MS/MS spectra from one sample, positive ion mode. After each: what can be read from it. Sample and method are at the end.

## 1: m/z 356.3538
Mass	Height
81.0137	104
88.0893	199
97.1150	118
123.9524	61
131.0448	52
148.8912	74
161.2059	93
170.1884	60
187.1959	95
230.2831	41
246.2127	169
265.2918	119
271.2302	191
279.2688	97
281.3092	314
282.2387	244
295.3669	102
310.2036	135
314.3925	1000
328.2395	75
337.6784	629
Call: The ion is C22H46NO2+. Some main peaks are unassigned, so the spectrum may be mixed. It comes off at 1498 s.

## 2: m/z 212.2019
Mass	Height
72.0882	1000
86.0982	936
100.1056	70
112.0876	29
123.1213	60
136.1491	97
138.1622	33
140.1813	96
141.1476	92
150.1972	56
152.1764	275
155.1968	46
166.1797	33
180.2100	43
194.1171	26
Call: Best ion formula, uncertain: C13H26NO+. A better scan would help confirm this. Some main peaks are unassigned, so the spectrum may be mixed. It comes off at 1497 s.

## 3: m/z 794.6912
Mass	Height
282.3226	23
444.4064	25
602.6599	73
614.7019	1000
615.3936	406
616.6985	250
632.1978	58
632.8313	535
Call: The ion is C48H92NO7+. A better scan would help confirm this. Some main peaks are unassigned, so the spectrum may be mixed. It comes off at 1477 s.

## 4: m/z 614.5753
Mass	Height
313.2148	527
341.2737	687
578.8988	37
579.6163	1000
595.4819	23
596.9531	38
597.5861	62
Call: The ion is C37H76NO5+. A better scan would help confirm this. Some main peaks are unassigned, so the spectrum may be mixed. It comes off at 1465 s.

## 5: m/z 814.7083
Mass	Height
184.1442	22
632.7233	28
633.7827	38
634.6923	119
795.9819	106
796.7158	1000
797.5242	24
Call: Best ion formula, uncertain: C48H94NO8+. What was isolated is the M+2 isotope of that ion. It comes off at 1479 s.

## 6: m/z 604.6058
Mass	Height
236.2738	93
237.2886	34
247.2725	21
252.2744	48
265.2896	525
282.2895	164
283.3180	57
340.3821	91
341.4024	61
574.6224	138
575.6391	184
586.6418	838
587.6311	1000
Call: Best ion formula, uncertain: C40H78NO2+. A better scan would help confirm this. Some main peaks are unassigned, so the spectrum may be mixed. It comes off at 1482 s.

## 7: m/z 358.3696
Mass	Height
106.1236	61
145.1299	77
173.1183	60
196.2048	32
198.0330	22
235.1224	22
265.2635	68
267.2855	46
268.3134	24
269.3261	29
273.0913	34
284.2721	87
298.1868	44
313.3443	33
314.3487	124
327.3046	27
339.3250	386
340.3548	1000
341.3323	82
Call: Best ion formula, uncertain: C22H48NO2+. It comes off at 1475 s.

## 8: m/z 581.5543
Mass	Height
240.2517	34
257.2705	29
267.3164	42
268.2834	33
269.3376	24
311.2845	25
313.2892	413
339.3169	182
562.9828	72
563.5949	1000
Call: Best ion formula, uncertain: C37H73O4+. This ion alone may not settle the call. Some main peaks are unassigned, so the spectrum may be mixed. It comes off at 1470 s.

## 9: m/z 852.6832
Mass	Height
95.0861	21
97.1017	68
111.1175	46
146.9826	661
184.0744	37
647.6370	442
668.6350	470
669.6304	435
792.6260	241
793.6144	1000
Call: Likely formula C48H96NO7P ([M+Na]+, ion C48H96NNaO7P+). Class: Glycerophospholipids. (p = 0.76). It comes off at 1498 s.
Annotated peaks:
  97.1017 C7H13+
  111.1175 C8H15+
  146.9826 C2H5NaO4P+
  668.6350 C43H83NNaO2+
  793.6144 C45H87NaO7P+

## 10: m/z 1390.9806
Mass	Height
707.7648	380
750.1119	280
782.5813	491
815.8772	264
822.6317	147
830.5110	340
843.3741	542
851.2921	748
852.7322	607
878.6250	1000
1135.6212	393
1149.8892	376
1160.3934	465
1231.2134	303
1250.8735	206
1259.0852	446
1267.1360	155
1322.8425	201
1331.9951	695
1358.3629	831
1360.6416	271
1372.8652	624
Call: Best ion formula, uncertain: C75H142NO17P2+. It comes off at 1474 s.

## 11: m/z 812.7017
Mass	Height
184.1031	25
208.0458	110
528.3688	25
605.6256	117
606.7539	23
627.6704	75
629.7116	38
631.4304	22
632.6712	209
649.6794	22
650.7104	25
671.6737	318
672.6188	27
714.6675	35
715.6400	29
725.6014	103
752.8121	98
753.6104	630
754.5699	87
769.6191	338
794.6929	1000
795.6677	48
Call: Likely the lipid HexCer 42:1;O2 (C48H93NO8, [M+H]+). (p = 0.75). It comes off at 1486 s.
Annotated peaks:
  208.0458 C6H10NO7+
  605.6256 C41H81O2+
  671.6737 C46H87O2+
  794.6929 C48H92NO7+

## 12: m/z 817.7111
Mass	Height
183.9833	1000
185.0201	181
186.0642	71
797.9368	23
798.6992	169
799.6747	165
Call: Best ion formula, uncertain: C47H96N2O6P+. What was isolated is the M+2 isotope of that ion. It comes off at 1467 s.

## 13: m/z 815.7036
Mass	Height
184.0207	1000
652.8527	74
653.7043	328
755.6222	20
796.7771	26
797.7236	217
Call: Best ion formula, uncertain: C47H96N2O6P+. Some main peaks are unassigned, so the spectrum may be mixed. It comes off at 1491 s.

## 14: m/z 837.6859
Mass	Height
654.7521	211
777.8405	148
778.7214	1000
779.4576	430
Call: The ion is C47H95N2NaO6P+. A better scan would help confirm this. Some main peaks are unassigned, so the spectrum may be mixed. It comes off at 1467 s.

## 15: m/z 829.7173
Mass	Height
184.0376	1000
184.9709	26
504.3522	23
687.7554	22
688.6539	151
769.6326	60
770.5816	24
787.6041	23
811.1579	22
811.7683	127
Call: Likely the lipid PE-Cer 46:1;O2 (C48H97N2O6P, [M+H]+). A better scan would help confirm this. (p = 0.76). It comes off at 1495 s.
Annotated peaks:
  184.0376 C4H11NO5P+

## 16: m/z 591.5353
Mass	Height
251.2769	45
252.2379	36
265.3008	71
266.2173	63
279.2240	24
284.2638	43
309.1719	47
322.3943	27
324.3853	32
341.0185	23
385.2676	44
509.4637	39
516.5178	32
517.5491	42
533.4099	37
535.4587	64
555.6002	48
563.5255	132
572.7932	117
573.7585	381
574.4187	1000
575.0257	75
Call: Best ion formula, uncertain: C36H72NaO4+. This ion alone may not settle the call. It comes off at 1494 s.

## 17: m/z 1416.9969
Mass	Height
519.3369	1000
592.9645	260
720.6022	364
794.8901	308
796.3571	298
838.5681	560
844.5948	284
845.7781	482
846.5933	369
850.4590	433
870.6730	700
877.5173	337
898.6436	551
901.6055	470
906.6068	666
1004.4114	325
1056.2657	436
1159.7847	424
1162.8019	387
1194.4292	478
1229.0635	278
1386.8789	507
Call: Best ion formula, uncertain: C77H144NO17P2+. It comes off at 1484 s.

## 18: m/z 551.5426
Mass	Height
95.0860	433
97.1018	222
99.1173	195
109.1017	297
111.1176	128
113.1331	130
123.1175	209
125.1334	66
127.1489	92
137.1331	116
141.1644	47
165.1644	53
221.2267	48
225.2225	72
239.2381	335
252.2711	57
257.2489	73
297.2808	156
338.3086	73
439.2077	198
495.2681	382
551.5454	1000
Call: Best ion formula, uncertain: C36H71O3+. This ion alone may not settle the call. (p = 0.69). It comes off at 1494 s.
Annotated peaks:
  95.0860 C7H11+
  97.1018 C7H13+
  99.1173 C7H15+
  109.1017 C8H13+
  111.1176 C8H15+
  113.1331 C8H17+
  123.1175 C9H15+
  125.1334 C9H17+
  127.1489 C9H19+
  137.1331 C10H17+
  141.1644 C10H21+
  165.1644 C12H21+
  225.2225 C15H29O+
  239.2381 C16H31O+
  257.2489 C16H33O2+
  297.2808 C19H37O2+
  551.5454 precursor

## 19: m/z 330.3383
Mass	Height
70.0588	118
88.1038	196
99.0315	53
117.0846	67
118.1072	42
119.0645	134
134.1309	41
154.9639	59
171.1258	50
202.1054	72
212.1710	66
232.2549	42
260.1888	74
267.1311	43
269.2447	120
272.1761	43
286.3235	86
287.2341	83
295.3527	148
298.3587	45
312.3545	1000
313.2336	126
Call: Best ion formula, uncertain: C20H44NO2+. Some main peaks are unassigned, so the spectrum may be mixed. It comes off at 1473 s.

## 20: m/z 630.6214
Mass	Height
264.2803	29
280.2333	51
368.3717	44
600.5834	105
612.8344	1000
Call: Likely inorganic or metal-containing ion. (p = 0.80). It comes off at 1488 s.

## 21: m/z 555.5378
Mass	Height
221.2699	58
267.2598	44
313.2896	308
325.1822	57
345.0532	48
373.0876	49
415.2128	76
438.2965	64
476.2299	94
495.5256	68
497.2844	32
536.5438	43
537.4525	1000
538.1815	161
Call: Best ion formula, uncertain: C35H71O4+. This ion alone may not settle the call. Some main peaks are unassigned, so the spectrum may be mixed. It comes off at 1464 s.

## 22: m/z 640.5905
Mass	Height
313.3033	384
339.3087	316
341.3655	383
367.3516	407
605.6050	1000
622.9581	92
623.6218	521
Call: Best ion formula, uncertain: C39H78NO5+. Some main peaks are unassigned, so the spectrum may be mixed. It comes off at 1466 s.

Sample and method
Organism: Homo sapiens
MS platform: LTQ Orbitrap Velos
Material: cells
Time: 48 h
Strain: HEK293T
Treatment: GFP plasmid
Project: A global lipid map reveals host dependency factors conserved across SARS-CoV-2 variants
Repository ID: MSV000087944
